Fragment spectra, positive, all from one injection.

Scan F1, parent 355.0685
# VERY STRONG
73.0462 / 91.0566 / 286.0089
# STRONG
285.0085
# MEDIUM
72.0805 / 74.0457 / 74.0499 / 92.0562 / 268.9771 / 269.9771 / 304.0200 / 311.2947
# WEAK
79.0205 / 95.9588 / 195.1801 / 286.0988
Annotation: Likely metal adduct ion. A better scan would help confirm this. Retention 18.2 min.

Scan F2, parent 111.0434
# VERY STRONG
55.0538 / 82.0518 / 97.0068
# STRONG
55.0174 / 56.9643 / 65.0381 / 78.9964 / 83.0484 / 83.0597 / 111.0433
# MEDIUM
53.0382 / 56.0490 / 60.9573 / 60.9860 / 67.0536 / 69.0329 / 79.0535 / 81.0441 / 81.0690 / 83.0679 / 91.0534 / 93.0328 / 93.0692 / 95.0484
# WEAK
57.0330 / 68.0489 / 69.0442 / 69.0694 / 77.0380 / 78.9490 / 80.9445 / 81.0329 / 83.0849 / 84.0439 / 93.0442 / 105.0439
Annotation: Ion C6H7O2+, likely [M+H]+ of C6H6O2; structure open. Retention 18.2 min.

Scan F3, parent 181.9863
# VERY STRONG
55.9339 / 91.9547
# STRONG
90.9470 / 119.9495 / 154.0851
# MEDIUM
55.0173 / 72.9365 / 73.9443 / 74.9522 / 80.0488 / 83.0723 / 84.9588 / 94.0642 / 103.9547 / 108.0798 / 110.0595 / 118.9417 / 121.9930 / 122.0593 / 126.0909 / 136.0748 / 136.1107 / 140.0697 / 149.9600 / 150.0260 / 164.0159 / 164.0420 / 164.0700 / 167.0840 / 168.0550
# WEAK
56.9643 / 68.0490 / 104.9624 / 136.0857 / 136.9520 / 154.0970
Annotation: Likely iron adduct ion: FeC3H10O5+. Retention 18.2 min.

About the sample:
Organism or sample type: Homo sapiens
Acquired on: Orbitrap Fusion Lumos
Method: C18 HSS T3, positive mode
Group: suite 1 material A
Material: plasma (NIST RM 8231 suite)
Extract: cold ethanol protein precipitation
Study: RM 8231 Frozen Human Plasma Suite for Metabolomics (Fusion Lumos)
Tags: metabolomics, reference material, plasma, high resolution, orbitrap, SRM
